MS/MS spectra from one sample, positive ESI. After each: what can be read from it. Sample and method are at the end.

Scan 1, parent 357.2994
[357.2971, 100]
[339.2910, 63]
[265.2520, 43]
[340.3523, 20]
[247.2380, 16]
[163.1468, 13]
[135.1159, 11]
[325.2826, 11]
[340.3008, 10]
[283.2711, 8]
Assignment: Likely formula C21H40O4 ([M+H]+, ion C21H41O4+). Confidence 0.91. tR 2.9 min.
Peak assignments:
  135.1159: C10H15+
  163.1468: C12H19+
  265.2520: C18H33O+
  339.2910: C21H39O3+
  357.2971: precursor

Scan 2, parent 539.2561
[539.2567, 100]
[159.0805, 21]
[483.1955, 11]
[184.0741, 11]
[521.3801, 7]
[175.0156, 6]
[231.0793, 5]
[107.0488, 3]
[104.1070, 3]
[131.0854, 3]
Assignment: Precursor loses C4H8 to 483.1955. Fragments with one fitting formula: 131.0854 C10H11+, 104.1070 C5H14NO+. No confident formula. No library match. tR 2.9 min.

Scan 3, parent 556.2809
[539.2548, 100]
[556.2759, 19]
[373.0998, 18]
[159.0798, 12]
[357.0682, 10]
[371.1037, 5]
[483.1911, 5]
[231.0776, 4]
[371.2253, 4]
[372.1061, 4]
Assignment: Precursor loses NH3 to 539.2548. Candidate ion formulas, none certain: C24H43N3NaO10+ (score 0.90, explains 84%); C30H42N3O5S+ (score 0.10, explains 84%). Top candidate: [M+Na]+ of C24H43N3O10. Assuming C24H43N3NaO10+: fragment formulas: 539.2548 C24H40N2NaO10+, 483.1911 C20H32N2NaO10+, 371.2253 C16H35O9+, 371.1037 C13H20N2NaO9+, 159.0798 C11H11O+. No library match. tR 3.0 min.

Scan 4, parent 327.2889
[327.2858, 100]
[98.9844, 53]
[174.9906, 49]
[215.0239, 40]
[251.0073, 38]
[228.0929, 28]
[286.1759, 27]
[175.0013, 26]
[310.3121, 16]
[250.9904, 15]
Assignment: Tentative composition C20H39O3+. The call may need more than this one scan. tR 3.0 min.

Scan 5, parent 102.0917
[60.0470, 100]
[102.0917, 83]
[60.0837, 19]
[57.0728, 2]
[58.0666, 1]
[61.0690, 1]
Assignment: Tentative composition C5H12NO+. tR 3.0 min.

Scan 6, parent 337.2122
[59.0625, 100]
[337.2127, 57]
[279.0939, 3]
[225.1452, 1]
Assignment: Tentative composition C18H29N2O4+. Much of the strong signal is not assigned to this ion. tR 3.0 min.

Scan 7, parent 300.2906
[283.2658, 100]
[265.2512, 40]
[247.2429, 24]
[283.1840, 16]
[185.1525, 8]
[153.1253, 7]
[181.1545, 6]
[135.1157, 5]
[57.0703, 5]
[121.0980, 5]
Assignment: Tentative composition C18H38NO2+. This ion alone may not settle the call. tR 3.1 min.

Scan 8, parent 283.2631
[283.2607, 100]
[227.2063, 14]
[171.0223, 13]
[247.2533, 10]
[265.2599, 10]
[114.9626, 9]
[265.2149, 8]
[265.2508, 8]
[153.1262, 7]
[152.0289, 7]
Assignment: Tentative composition C18H35O2+. tR 3.1 min.

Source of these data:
Sample origin: Mus musculus
Study design: Tibialis anterior muscle from wild type mice and mdx/mTR mice, a model of muscular dystrophy, was profiled by metabolomics and shotgun lipidomics. The two genotype groups (6 mice each) are compared.
Genotype: mdx/mTR mutant
Material: tibialis anterior skeletal muscle
Health: muscular dystrophy model
Method: positive mode
Study: Metabolomics Workbench ST000753 - GNPS - Comparison of the metabolome and lipidome of wild type and mdx/mTR mice
